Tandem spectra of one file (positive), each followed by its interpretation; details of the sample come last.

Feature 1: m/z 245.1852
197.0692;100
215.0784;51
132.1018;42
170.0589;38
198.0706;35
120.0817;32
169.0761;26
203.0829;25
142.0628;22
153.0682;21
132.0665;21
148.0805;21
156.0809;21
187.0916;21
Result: Ion formula probably C12H25N2O3+. Another ion of the same compound would help confirm this. Some main peaks are unassigned, so the spectrum may be mixed. Retention time: 2.3 min.

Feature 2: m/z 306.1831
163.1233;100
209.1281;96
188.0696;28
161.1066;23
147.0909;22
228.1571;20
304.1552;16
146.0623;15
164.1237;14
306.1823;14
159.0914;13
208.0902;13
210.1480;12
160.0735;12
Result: By mass alone: 163.1233 C10H15N2+. Ranked ion formulas (unconfirmed): C13H28N3O3S+ 0.14. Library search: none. Retention time: 2.7 min.

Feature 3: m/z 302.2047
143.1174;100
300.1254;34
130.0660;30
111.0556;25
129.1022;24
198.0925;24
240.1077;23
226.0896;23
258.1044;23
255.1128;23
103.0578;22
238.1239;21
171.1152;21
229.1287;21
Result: Formula: undetermined. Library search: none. Retention time: 2.4 min.

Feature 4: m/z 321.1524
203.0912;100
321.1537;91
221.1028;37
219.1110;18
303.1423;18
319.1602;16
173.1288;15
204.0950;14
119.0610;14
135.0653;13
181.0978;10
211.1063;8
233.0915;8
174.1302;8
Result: Neutral losses: H2O to 303.1423. Formula: undetermined. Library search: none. Retention time: 2.4 min.

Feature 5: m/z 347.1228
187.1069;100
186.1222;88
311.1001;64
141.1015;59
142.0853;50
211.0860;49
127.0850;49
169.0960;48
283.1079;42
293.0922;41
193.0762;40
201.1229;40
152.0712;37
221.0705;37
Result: Likely formula C17H18N2O6 ([M+H]+, ion C17H19N2O6+). Retention time: 2.4 min.

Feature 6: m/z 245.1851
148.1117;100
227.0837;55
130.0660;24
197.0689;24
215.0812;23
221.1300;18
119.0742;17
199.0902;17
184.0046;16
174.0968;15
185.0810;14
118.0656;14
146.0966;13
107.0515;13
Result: Ion formula probably C12H25N2O3+. Some main peaks are unassigned, so the spectrum may be mixed. Retention time: 2.8 min.

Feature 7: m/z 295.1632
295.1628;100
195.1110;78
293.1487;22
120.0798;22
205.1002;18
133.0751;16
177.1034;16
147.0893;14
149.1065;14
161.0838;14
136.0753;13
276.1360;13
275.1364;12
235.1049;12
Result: Neutral losses: C6H10O4 to 149.1065. By mass alone: 149.1065 C9H13N2+, 133.0751 C8H9N2+. Formula: undetermined. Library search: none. Retention time: 2.6 min.

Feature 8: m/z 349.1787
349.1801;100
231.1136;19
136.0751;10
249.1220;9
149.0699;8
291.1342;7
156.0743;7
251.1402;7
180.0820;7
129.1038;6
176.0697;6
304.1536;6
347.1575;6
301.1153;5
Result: Ranked ion formulas (unconfirmed): C15H29N2O5S+ 0.26. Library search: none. Retention time: 2.7 min.

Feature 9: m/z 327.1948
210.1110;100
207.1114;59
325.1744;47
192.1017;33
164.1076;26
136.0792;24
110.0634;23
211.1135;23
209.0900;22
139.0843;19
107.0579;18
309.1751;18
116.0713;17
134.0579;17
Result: By mass alone: 164.1076 C10H14NO+, 116.0713 C5H10NO2+. Formula: undetermined. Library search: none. Retention time: 2.7 min.

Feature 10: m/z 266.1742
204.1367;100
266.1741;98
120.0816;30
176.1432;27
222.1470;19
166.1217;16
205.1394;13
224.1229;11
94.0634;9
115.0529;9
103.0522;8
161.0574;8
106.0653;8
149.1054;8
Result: Likely formula C15H23NO3 ([M+H]+, ion C15H24NO3+). Retention time: 2.7 min.

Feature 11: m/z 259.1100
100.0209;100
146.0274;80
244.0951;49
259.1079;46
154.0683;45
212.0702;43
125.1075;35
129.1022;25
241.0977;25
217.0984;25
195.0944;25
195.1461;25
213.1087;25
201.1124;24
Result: Ion formula probably C11H19N2O3S+. Retention time: 2.7 min.

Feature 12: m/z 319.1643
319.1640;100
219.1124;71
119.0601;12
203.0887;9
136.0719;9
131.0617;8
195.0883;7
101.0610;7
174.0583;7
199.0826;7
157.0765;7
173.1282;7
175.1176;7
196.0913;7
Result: Ion formula probably C17H23N2O4+. Retention time: 2.6 min.
Fragment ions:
- m/z 119.0601 C7H7N2+
- m/z 157.0765 C10H9N2+
- m/z 173.1282 C8H17N2O2+
- m/z 195.0883 C10H13NO3+•
- m/z 219.1124 C12H15N2O2+
- m/z 319.1640 C17H23N2O4+ precursor

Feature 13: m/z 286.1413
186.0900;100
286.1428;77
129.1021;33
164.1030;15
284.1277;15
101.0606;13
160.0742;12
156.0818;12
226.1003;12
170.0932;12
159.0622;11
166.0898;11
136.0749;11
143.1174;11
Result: Ion formula probably C17H20NO3+. A better scan would help confirm this. Retention time: 2.5 min.

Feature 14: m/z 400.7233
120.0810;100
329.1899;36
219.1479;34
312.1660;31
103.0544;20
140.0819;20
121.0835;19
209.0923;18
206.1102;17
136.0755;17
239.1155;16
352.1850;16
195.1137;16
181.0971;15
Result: By mass alone: 120.0810 C8H10N+, 103.0544 C8H7+. Possible markers: 120.0810 (phenylalanine immonium). Formula: undetermined. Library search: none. Retention time: 2.7 min.

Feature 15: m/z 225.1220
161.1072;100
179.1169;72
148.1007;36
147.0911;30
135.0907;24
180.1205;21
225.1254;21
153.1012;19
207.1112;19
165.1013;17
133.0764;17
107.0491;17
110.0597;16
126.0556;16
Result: Ion formula probably C11H17N2O3+. Retention time: 2.4 min.
Fragment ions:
- m/z 107.0491 C7H7O+
- m/z 110.0597 C6H8NO+
- m/z 126.0556 C6H8NO2+ (C5H9NO lost)
- m/z 133.0764 C8H9N2+ (C3H8O3 lost)
- m/z 135.0907 C8H11N2+ (C3H6O3 lost)
- m/z 147.0911 C9H11N2+ (C2H6O3 lost)
- m/z 161.1072 C10H13N2+ (CH2O2 + H2O lost)
- m/z 165.1013 C9H13N2O+ (C2H4O2 lost)
- m/z 179.1169 C10H15N2O+ (CH2O2 lost)
- m/z 225.1254 C11H17N2O3+ precursor

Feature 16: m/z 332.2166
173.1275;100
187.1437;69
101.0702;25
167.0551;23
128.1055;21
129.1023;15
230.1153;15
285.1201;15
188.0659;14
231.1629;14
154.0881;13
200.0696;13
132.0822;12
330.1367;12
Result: Ion formula probably C15H30N3O5+. Retention time: 2.4 min.
Fragment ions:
- m/z 101.0702 C4H9N2O+
- m/z 129.1023 C6H13N2O+
- m/z 173.1275 C8H17N2O2+
- m/z 187.1437 C9H19N2O2+
- m/z 188.0659 C6H10N3O4+
Possible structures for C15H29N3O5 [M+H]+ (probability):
- Thr-Val-Leu, CC(C)CC(NC(=O)C(NC(=O)C(N)C(C)O)C(C)C)C(=O)O: 15%
- Ser-Ile-Ile, CCC(C)C(NC(=O)C(NC(=O)C(N)CO)C(C)CC)C(=O)O: 8%
- Ser-Leu-Leu, CC(C)CC(NC(=O)C(CC(C)C)NC(=O)C(N)CO)C(=O)O: 7%
- Ser-Ile-Leu, CCC(C)C(NC(=O)C(N)CO)C(=O)NC(CC(C)C)C(=O)O: 5%
- Ser-Leu-Ile, CCC(C)C(NC(=O)C(CC(C)C)NC(=O)C(N)CO)C(=O)O: 3%
- something else: 62%

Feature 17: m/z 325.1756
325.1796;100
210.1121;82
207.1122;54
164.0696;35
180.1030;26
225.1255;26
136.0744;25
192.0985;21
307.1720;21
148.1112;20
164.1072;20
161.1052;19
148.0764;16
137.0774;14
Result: By mass alone: 164.1072 C10H14NO+. Formula: undetermined. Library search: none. Retention time: 2.4 min.

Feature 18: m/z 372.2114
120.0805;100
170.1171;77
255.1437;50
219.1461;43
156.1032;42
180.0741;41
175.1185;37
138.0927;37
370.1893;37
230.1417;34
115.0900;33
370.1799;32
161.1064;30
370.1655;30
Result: By mass alone: 161.1064 C10H13N2+, 120.0805 C8H10N+. Possible markers: 120.0805 (phenylalanine immonium). Formula: undetermined. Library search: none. Retention time: 2.6 min.

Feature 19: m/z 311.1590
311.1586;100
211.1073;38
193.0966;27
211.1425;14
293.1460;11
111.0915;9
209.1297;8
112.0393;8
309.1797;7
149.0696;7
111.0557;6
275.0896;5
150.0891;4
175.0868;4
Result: Likely formula C15H22N2O5 ([M+H]+, ion C15H23N2O5+). Retention time: 2.6 min.
Fragment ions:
- m/z 111.0557 C5H7N2O+
- m/z 111.0915 C6H11N2+
- m/z 112.0393 C5H6NO2+
- m/z 175.0868 C10H11N2O+
- m/z 193.0966 C10H13N2O2+
- m/z 211.1073 C10H15N2O3+
- m/z 311.1586 C15H23N2O5+ precursor

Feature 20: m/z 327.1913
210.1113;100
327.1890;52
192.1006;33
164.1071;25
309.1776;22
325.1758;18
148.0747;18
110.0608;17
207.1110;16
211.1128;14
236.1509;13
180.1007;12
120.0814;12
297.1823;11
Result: Neutral losses: CH2O to 297.1823. By mass alone: 164.1071 C10H14NO+, 120.0814 C8H10N+, 110.0608 C6H8NO+. Formula: undetermined. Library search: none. Retention time: 2.7 min.

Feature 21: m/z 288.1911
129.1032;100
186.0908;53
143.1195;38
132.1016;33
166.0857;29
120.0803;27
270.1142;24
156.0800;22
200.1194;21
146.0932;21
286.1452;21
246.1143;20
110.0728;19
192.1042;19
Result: Ion formula probably C13H26N3O4+. A better scan would help confirm this. Some main peaks are unassigned, so the spectrum may be mixed. Retention time: 2.5 min.

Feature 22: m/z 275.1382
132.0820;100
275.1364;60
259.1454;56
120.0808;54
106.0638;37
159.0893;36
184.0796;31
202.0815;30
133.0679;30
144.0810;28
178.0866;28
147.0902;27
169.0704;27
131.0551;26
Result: By mass alone: 144.0810 C10H10N+, 120.0808 C8H10N+. Possible markers: 120.0808 (phenylalanine immonium). Formula: undetermined. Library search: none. Retention time: 2.7 min.

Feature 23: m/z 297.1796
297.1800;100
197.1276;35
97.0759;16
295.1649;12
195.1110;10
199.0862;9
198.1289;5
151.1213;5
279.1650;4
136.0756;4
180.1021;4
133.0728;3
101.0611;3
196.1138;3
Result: Ion formula probably C15H25N2O4+. Retention time: 2.3 min.
Fragment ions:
- m/z 97.0759 C5H9N2+
- m/z 136.0756 C8H10NO+
- m/z 180.1021 C10H14NO2+
- m/z 197.1276 C10H17N2O2+
- m/z 199.0862 C12H11N2O+ (C3H14O3 lost)
- m/z 297.1800 C15H25N2O4+ precursor

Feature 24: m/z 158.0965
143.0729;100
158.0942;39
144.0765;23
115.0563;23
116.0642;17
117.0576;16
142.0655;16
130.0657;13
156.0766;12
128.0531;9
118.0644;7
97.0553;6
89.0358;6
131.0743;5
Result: Likely formula C11H11N ([M+H]+, ion C11H12N+). A better scan would help confirm this. Retention time: 2.6 min.
Fragment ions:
- m/z 117.0576 C8H7N+•
- m/z 118.0644 C8H8N+ (C3H4 lost)
- m/z 130.0657 C9H8N+ (C2H4 lost)
- m/z 142.0655 C10H8N+ (CH4 lost)
- m/z 143.0729 C10H9N+•
Possible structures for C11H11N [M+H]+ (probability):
- 2,6-Dimethylquinoline, Cc1ccc2nc(C)ccc2c1: 23%
- something else: 77%

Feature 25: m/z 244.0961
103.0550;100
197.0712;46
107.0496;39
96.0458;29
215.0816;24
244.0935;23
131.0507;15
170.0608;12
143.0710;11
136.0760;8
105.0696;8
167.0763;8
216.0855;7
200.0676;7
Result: Likely formula C14H13NO3 ([M+H]+, ion C14H14NO3+). Retention time: 2.6 min.
Fragment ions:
- m/z 103.0550 C8H7+
- m/z 105.0696 C8H9+
- m/z 107.0496 C7H7O+
- m/z 136.0760 C8H10NO+
- m/z 170.0608 C11H8NO+ (C3H6O2 lost)

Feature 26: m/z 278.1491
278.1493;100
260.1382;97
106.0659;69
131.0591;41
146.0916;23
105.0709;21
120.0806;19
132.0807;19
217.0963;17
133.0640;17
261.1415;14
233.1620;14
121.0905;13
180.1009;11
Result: Ion formula probably C14H20N3O3+. Retention time: 2.8 min.
Fragment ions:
- m/z 106.0659 C7H8N+
- m/z 120.0806 C8H10N+
- m/z 132.0807 C9H10N+
- m/z 133.0640 C9H9O+
- m/z 146.0916 C5H12N3O2+
- m/z 180.1009 C10H14NO2+ (C4H6N2O lost)
- m/z 217.0963 C12H13N2O2+ (C2H7NO lost)
- m/z 260.1382 C14H18N3O2+ (H2O lost)
- m/z 278.1493 C14H20N3O3+ precursor

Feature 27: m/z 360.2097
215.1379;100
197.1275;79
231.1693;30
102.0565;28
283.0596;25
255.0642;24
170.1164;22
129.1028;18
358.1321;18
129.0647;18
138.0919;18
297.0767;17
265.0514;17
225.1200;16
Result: Neutral losses: C5H7NO3 to 231.1693. By mass alone: 138.0919 C8H12NO+, 129.1028 C6H13N2O+. Formula: undetermined. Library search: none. Retention time: 2.5 min.

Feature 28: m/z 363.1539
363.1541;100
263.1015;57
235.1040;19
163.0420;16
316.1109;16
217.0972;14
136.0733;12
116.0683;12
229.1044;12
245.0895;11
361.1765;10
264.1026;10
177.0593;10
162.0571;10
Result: Ion formula probably C18H23N2O6+. Retention time: 2.3 min.

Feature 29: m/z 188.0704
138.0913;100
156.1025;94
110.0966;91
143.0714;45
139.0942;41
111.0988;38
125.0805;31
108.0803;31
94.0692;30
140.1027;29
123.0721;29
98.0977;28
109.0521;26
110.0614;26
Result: Ion formula probably C11H10NO2+. Some main peaks are unassigned, so the spectrum may be mixed. Retention time: 2.6 min.

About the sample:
Organism or sample type: Homo sapiens
MS platform: maXis
Preparation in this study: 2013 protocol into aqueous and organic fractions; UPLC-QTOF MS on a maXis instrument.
Method: aqueous extract, maXis
Material: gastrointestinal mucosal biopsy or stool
Project: Human dataset
